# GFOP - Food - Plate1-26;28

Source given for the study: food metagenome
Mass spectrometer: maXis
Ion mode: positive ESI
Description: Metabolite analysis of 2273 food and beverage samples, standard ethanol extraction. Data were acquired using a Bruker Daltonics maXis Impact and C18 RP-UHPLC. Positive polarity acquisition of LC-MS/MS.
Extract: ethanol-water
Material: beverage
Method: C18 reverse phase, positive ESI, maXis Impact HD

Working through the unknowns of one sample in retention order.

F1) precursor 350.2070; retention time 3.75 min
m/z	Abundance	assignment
81.070	0.08	C6H9+
99.045	0.15	C5H7O2+
101.025	0.06
102.093	0.13
115.039	0.06	C5H7O3+
123.118	0.45	C9H15+
143.094	0.41
145.049	0.48	C6H9O4+
146.056	0.05	C4H8N3O3+
156.103	0.06
159.065	0.18	C7H11O4+ loss of C11H17N3
162.078	0.07
202.107	1.00	C9H16NO4+ loss of C9H12N2
203.108	0.09
216.123	0.47	C10H18NO4+ loss of C8H10N2
217.122	0.06	C14H17O2+ loss of C4H11N3O2
228.120	0.10
243.146	0.07
271.169	0.07
289.180	0.06
324.216	0.12
348.208	0.18
Call: [M+H]+ of C18H27N3O4; a weak lead is Ile-Ala-Phe, CCC(C)C(N)C(=O)NC(C)C(=O)NC(Cc1ccccc1)C(=O)O or something close to it. A better scan would help confirm this.
Chance of each structure for C18H27N3O4 [M+H]+: 0.53 Ile-Ala-Phe, CCC(C)C(N)C(=O)NC(C)C(=O)NC(Cc1ccccc1)C(=O)O | 0.04 Leu-Ala-Phe, CC(C)CC(N)C(=O)NC(C)C(=O)NC(Cc1ccccc1)C(=O)O | 0.43 not listed

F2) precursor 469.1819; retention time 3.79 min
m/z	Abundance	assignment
81.034	0.03
99.044	0.04	C5H7O2+
109.029	0.06	C6H5O2+
117.056	0.03
127.039	0.03
175.087	0.09	C10H11N2O+
191.082	1.00	C10H11N2O2+
192.085	0.11
271.108	0.04	C15H15N2O3+ loss of C6H14O7
289.119	0.15	C15H17N2O4+ loss of C6H12O6
307.129	0.60	C15H19N2O5+ loss of C6H10O5
308.133	0.12
325.139	0.45	C15H21N2O6+ loss of C6H8O4
326.143	0.09
331.130	0.02
349.140	0.03
389.170	0.02
397.138	0.06	C21H21N2O6+ loss of H8O4
415.151	0.06	C21H23N2O7+ loss of 3 H2O
433.161	0.09	C21H25N2O8+ loss of 2 H2O
434.165	0.03
451.172	0.03
Call: Tentative composition C21H29N2O10+.

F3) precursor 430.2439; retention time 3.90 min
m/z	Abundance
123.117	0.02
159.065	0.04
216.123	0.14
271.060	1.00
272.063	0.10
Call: Ion formula C21H36NO8+; adduct and structure open. A better scan would help confirm this. Some main peaks are unassigned, so the spectrum may be mixed.

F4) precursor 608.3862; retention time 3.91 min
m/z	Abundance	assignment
145.028	0.19	C9H5O2+
177.054	1.00	C10H9O3+
178.057	0.11
181.049	0.12	C9H9O4+
235.106	0.04
263.102	0.04
Call: [M+NH4]+ of C26H54O14; best candidate, uncertain: HO-PEG13-OH, OCCOCCOCCOCCOCCOCCOCCOCCOCCOCCOCCOCCOCCO. A better scan would help confirm this.
Chance of each structure for C26H54O14 [M+NH4]+: 0.69 HO-PEG13-OH, OCCOCCOCCOCCOCCOCCOCCOCCOCCOCCOCCOCCOCCO | 0.31 not listed

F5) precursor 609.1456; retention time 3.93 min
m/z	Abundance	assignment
145.028	0.18	C9H5O2+
177.054	1.00	C10H9O3+
178.058	0.12
181.050	0.12	C9H9O4+
207.065	0.04
Call: Tentative composition C27H29O16+.

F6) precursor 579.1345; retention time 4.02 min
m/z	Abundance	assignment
145.028	0.21	C9H5O2+
146.032	0.03
151.039	0.11	C8H7O3+
177.055	1.00	C10H9O3+
178.058	0.12
Call: Tentative composition C26H27O15+.

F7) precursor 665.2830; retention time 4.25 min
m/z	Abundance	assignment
140.071	0.20	C7H10NO2+
174.055	0.11	C10H8NO2+
204.065	0.42	C11H10NO3+
206.081	0.15	C11H12NO3+
259.108	0.12	C14H15N2O3+
285.124	0.15	C16H17N2O3+
301.118	0.66	C16H17N2O4+
302.122	0.14
303.135	0.31	C16H19N2O4+
313.118	0.24	C17H17N2O4+
319.129	1.00	C16H19N2O5+
320.132	0.18
337.140	0.17	C16H21N2O6+
345.146	0.20	C18H21N2O5+
433.166	0.11	C26H25O6+
474.166	0.66	C26H24N3O6+ loss of C8H17NO4
475.174	0.65	C28H27O7+ loss of C6H14N4O3
476.178	0.26
507.199	0.10	C24H31N2O10+ loss of C10H10N2
615.245	0.63	C33H35N4O8+ loss of CH6O2
616.248	0.26
622.028	0.17
Call: C34H41N4O10+; most likely C34H40N4O10 as [M+H]+. No structure assigned. Likely class: Tetrapyrroles and derivatives.

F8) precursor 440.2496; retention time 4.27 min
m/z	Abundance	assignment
73.030	0.45
85.029	0.56	C4H5O2+
89.060	0.21	C4H9O2+
97.027	0.49
109.029	0.25	C6H5O2+
111.119	0.18
115.039	0.69	C5H7O3+
123.117	0.11	C9H15+
127.039	0.78	C6H7O3+
133.050	0.69	C5H9O4+
133.085	0.13
134.054	0.11
145.049	1.00	C6H9O4+
163.059	0.28	C6H11O5+
189.010	0.10
241.068	0.17
249.029	0.54
267.041	0.15
291.040	0.23
333.079	0.67
335.095	0.11
347.137	0.28
Call: [M+NH4]+ of C19H34O10; a weak lead is 1-Octen-3-yl primeveroside, C=CC(CCCCC)OC1OC(COC2OCC(O)C(O)C2O)C(O)C(O)C1O or something close to it. Likely class: Fatty Acyls.

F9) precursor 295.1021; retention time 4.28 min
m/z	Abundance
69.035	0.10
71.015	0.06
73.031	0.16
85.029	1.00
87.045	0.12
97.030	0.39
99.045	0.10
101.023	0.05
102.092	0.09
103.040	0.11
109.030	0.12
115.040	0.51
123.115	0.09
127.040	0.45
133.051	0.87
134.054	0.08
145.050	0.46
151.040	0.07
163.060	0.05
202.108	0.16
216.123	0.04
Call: Losses from the precursor: C6H12O6 to 115.040. Small ions: 133.051 C6H5N4+, 127.040 C6H7O3+, 115.040 C5H7O3+, 103.040 C4H7O3+.

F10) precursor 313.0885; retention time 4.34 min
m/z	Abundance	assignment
92.050	0.14
108.045	0.29
125.058	0.02
127.050	0.04
141.053	0.04
154.061	0.10
155.069	0.08	C6H12NaO3+ loss of C6H6O5
156.011	0.36
156.077	1.00
157.014	0.03
157.080	0.08
173.059	0.07
218.022	0.08
230.079	0.04
245.103	0.13	C11H17O6+ loss of CHNaO2
311.080	0.22
Call: Tentative composition C12H18NaO8+. A better scan would help confirm this.
Chance of each structure for C12H18O8 [M+Na]+: 0.10 2-(3-acetyloxypropanoyloxy)ethyl 3-acetyloxypropanoate, CC(=O)OCCC(=O)OCCOC(=O)CCOC(C)=O | 0.08 COC(=O)CCC(=O)OCCOC(=O)CCC(=O)OC | 0.82 not listed

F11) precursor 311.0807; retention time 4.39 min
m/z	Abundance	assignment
92.050	0.18	C6H6N+ from *c1ccc(N)cc1
108.045	0.34	C6H6NO+
109.048	0.02
110.060	0.02
120.056	0.02
125.058	0.03
127.050	0.03
141.054	0.05
154.061	0.12	C6H8N3O2+ from *Nc1cc(OC)nc(OC)n1
155.068	0.09
156.011	0.41	C6H6NO2S+ from *S(=O)(=O)c1ccc(N)cc1
156.077	1.00	C6H10N3O2+ from *Nc1cc(OC)nc(OC)n1
157.014	0.03
157.079	0.07
173.058	0.08
218.022	0.08	C6H8N3O4S+ from *S(=O)(=O)Nc1cc(OC)nc(OC)n1
230.079	0.05
245.103	0.12	C12H13N4O2+ loss of H2O2S
311.081	0.18	C12H15N4O4S+ (precursor)
Call: Likely Sulfadimethoxine, COc1cc(NS(=O)(=O)c2ccc(N)cc2)nc(OC)n1 (C12H14N4O4S, [M+H]+).
Chance of each structure for C12H14N4O4S [M+H]+: 0.79 Sulfadimethoxine, COc1cc(NS(=O)(=O)c2ccc(N)cc2)nc(OC)n1 | 0.09 sulphamoprine, COc1cc(OC)nc(NS(=O)(=O)c2ccc(N)cc2)n1 | 0.05 Sulfadoxine, COc1ncnc(NS(=O)(=O)c2ccc(N)cc2)c1OC | 0.07 not listed

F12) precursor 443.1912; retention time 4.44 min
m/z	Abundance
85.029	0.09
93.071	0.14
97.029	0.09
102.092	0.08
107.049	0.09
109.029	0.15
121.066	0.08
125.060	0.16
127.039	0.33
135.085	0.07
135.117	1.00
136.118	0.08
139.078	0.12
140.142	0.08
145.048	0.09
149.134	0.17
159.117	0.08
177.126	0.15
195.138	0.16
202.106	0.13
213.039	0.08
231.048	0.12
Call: Small ions: 159.117 C12H15+, 135.117 C10H15+, 127.039 C6H7O3+, 125.060 C7H9O2+, 107.049 C7H7O+, 102.092 C5H12NO+, 97.029 C5H5O2+.

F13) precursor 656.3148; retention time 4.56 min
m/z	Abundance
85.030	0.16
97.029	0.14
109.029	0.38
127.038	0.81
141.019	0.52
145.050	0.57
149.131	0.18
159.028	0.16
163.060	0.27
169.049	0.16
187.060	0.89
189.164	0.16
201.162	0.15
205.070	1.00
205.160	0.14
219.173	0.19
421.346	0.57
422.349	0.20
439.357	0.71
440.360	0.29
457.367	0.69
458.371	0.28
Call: Small ions: 141.019 C6H5O4+, 109.029 C6H5O2+, 97.029 C5H5O2+.

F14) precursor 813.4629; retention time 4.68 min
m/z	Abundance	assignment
127.039	1.00	C6H7O3+
141.018	0.42	C6H5O4+
145.049	0.26	C6H9O4+
159.028	0.15	C6H7O5+
163.059	0.30	C6H11O5+
189.163	0.10
201.162	0.10
203.180	0.13	C15H23+
207.175	0.11	C14H23O+
219.174	0.15	C15H23O+
233.189	0.11
263.201	0.12	C17H27O2+
331.266	0.09
421.347	0.43	C30H45O+
422.350	0.21
433.134	0.16	C18H25O12+
439.356	0.97	C30H47O2+
440.360	0.39
441.363	0.11
457.367	0.78	C30H49O3+
458.372	0.32
459.372	0.10
Call: [M+H]+ of C42H68O15; a weak lead is Kudzusaponin SA1, CC1(C)CC2C3=CCC4C5(C)CCC(OC6OC(C(=O)O)C(O)C(O)C6OC6OC(CO)C(O)C(O)C6O)C(C)(CO)C5CCC4(C)C3(C)CCC2(C)C(O)C1O or something close to it.
Chance of each structure for C42H68O15 [M+H]+: 0.35 Kudzusaponin SA1, CC1(C)CC2C3=CCC4C5(C)CCC(OC6OC(C(=O)O)C(O)C(O)C6OC6OC(CO)C(O)C(O)C6O)C(C)(CO)C5CCC4(C)C3(C)CCC2(C)C(O)C1O | 0.04 CC1(CO)CCC2(CO)C(O)CC3(C)C(=CCC4C5(C)CCC(OC6OC(C(=O)O)C(O)C(OC7OC(CO)C(O)C(O)C7O)C6O)C(C)(C)C5CCC43C)C2C1 | 0.04 CC1(CO)CC(O)C2(C)CCC3(C)C(=CCC4C5(C)CCC(OC6OC(C(=O)O)C(O)C(O)C6OC6OC(CO)C(O)C(O)C6O)C(C)(CO)C5CCC43C)C2C1 | 0.57 not listed

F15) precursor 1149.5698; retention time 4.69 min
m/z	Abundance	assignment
127.039	0.15	C6H7O3+
141.018	0.15	C6H5O4+
145.049	0.13	C6H9O4+
159.028	0.07	C6H7O5+
163.060	0.11	C6H11O5+
169.050	0.12	C8H9O4+
187.060	0.36	C8H11O5+
205.070	1.00	C8H13O6+
206.074	0.08
241.070	0.09	C11H13O6+
247.082	0.12	C10H15O7+
283.082	0.06	C13H15O7+
301.091	0.07	C13H17O8+
319.102	0.09	C13H19O9+
337.113	0.13	C13H21O10+
421.347	0.37	C30H45O+
422.350	0.12
439.358	0.52	C30H47O2+
440.361	0.17
457.367	0.29	C30H49O3+
458.371	0.08
615.389	0.06
Call: [M+H]+ of C55H88O25; a weak lead is CC(=O)OC1C(OC2OC(C)C(O)C(O)C2O)C(C)(C)CC2C3=CCC4C5(C)CCC(OC6OC(C(=O)O)C(O)C(OC7OC(CO)C(O)C7O)C6OC6OC(CO)C(O)C(O)C6O)C(C)(C)C5CCC4(C)C3(C)CC(O)C21CO or something close to it.

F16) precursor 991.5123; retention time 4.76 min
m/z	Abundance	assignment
129.056	0.15	C6H9O3+
141.018	0.23	C6H5O4+
145.049	0.13	C6H9O4+
147.065	0.26	C6H11O4+
149.136	0.13
159.030	0.13
163.061	0.26	C6H11O5+
423.325	0.25	C29H43O2+
425.343	0.24	C29H45O2+
437.340	0.33	C30H45O2+
439.320	0.26	C29H43O3+
441.337	0.32	C29H45O3+
442.338	0.13
451.321	0.26	C30H43O3+
455.352	0.41	C30H47O3+
456.351	0.13
469.332	1.00	C30H45O4+
470.335	0.32
473.362	0.44	C30H49O4+
474.369	0.18	C30H50O4+•
487.343	0.69	C30H47O5+
488.347	0.18
Call: C48H79O21+; most likely C48H78O21 as [M+H]+. No structure assigned.
Chance of each structure for C48H78O21 [M+H]+: 0.05 CC1(C)CCC2(C(=O)OC3OC(CO)C(O)C(O)C3O)CCC3(C)C(=CCC4C5(C)CC(O)C(OC6OC(COC7OC(CO)C(O)C(O)C7O)C(O)C(O)C6O)C(C)(CO)C5C(O)CC43C)C2C1 | 0.04 CC1(C)CCC2(C(=O)OC3OC(CO)C(O)C(O)C3O)CCC3(C)C(=CCC4C5(C)CC(O)C(OC6OC(CO)C(O)C(OC7OC(CO)C(O)C(O)C7O)C6O)C(C)(CO)C5CCC43C)C2C1O | 0.04 CC1OC(OOC2C(CO)OC(OCC3OC(OC(=O)C45CCC(C)(C)CC4C4=CCC6C7(C)CC(O)C(O)C(C)(CO)C7C(O)CC6(C)C4(C)CC5)C(O)C(O)C3O)C(O)C2O)C(O)C(O)C1O | 0.87 not listed

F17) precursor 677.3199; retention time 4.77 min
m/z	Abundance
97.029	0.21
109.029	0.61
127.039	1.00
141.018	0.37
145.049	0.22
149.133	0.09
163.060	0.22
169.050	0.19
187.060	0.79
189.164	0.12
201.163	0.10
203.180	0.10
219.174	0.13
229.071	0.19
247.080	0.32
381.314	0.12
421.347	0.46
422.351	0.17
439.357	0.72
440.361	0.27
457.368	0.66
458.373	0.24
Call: Small ions: 169.050 C8H9O4+, 149.133 C11H17+, 127.039 C6H7O3+, 109.029 C6H5O2+.

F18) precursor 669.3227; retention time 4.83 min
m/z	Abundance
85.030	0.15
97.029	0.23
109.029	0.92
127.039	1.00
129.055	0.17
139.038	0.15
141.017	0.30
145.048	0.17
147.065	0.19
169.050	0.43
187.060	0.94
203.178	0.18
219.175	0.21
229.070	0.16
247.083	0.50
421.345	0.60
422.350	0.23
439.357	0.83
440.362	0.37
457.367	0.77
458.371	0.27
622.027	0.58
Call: Small ions: 129.055 C6H9O3+, 127.039 C6H7O3+, 97.029 C5H5O2+.

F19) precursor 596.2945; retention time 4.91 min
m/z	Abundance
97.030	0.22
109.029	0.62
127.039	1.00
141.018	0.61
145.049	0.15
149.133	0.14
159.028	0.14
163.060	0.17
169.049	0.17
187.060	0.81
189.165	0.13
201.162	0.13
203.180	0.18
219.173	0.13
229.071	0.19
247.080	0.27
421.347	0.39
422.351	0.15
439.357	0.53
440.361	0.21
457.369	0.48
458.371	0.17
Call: Small ions: 149.133 C11H17+, 141.018 C6H5O4+, 127.039 C6H7O3+, 109.029 C6H5O2+.

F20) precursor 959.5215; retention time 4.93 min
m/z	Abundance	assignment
129.054	0.10	C6H9O3+
141.019	0.14	C6H5O4+
147.065	0.13	C6H11O4+
149.133	0.06	C11H17+
159.029	0.08	C6H7O5+
163.061	0.07	C6H11O5+
189.164	0.10	C14H21+
205.158	0.10	C14H21O+
207.174	0.14	C14H23O+
215.180	0.06	C16H23+
219.175	0.07	C15H23O+
233.190	0.11	C16H25O+
381.316	0.08	C27H41O+
409.347	0.07	C29H45O+
421.347	0.47	C30H45O+
422.351	0.16
439.357	1.00	C30H47O2+
440.361	0.33
457.367	0.69	C30H49O3+
458.371	0.22
597.379	0.09	C36H53O7+
615.390	0.11	C36H55O8+
Call: [M+H]+ of C48H78O19; a weak lead is CC1OC(OC2C(OC3C(OC4CCC5(C)C(CCC6(C)C5CC=C5C7CC(C)(CO)CC(O)C7(C)CCC56C)C4(C)CO)OC(C(=O)O)C(O)C3O)OC(CO)C(O)C2O)C(O)C(O)C1O or something close to it.
Chance of each structure for C48H78O19 [M+H]+: 0.26 CC1OC(OC2C(OC3C(OC4CCC5(C)C(CCC6(C)C5CC=C5C7CC(C)(CO)CC(O)C7(C)CCC56C)C4(C)CO)OC(C(=O)O)C(O)C3O)OC(CO)C(O)C2O)C(O)C(O)C1O | 0.11 soyasaponin A3, CC1OC(OC2C(OC3C(OC4CCC5(C)C(CCC6(C)C5CC=C5C7CC(C)(C)C(O)C(O)C7(C)CCC56C)C4(C)CO)OC(C(=O)O)C(O)C3O)OC(CO)C(O)C2O)C(O)C(O)C1O | 0.05 CC1OC(OC2C(OC3C(OC4CCC5(C)C(CCC6(C)C5CC=C5C7CC(C)(CO)C(C)C(O)C7(C)CCC56C)C4CO)OC(C(=O)O)C(O)C3O)OC(CO)C(O)C2O)C(O)C(O)C1O | 0.58 not listed

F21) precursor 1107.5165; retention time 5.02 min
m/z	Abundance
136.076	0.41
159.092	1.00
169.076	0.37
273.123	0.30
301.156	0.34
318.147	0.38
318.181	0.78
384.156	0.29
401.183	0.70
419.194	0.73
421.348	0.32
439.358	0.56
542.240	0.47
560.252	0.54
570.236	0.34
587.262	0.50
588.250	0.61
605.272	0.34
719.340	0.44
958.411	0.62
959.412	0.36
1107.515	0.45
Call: Ion formula C50H84NaO25+; adduct and structure open. Another ion of the same compound would help confirm this.

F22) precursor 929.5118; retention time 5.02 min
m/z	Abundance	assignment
129.055	0.11	C6H9O3+
141.018	0.19	C6H5O4+
147.065	0.13	C6H11O4+
149.132	0.08	C11H17+
159.029	0.09	C6H7O5+
189.164	0.12	C14H21+
203.180	0.07	C15H23+
205.160	0.13
207.175	0.19	C14H23O+
219.174	0.08	C15H23O+
233.190	0.13	C16H25O+
381.314	0.09	C27H41O+
409.347	0.09	C29H45O+
421.347	0.51	C30H45O+
422.350	0.15
423.358	0.07
439.358	1.00	C30H47O2+
440.361	0.35
457.368	0.72	C30H49O3+
458.371	0.22
597.380	0.09	C36H53O7+
615.390	0.11	C36H55O8+
Call: C47H77O18+; most likely C47H76O18 as [M+H]+. No structure assigned. Likely class: Prenol lipids.
Chance of each structure for C47H76O18 [M+H]+: 0.28 CC1OC(OC2C(OC3C(OC4CCC5(C)C(CCC6(C)C5CC=C5C7CC(C)(CO)CC(O)C7(C)CCC56C)C4(C)CO)OC(C(=O)O)C(O)C3O)OCC(O)C2O)C(O)C(O)C1O | 0.03 CC1OC(OC2C(OC3C(OC4CCC5(C)C(CCC6(C)C5CC=C5C7CC(C)(C)C(O)C(O)C7(C)CCC56C)C4(C)CO)OC(C(=O)O)C(O)C3O)OCC(O)C2O)C(O)C(O)C1O | 0.69 not listed
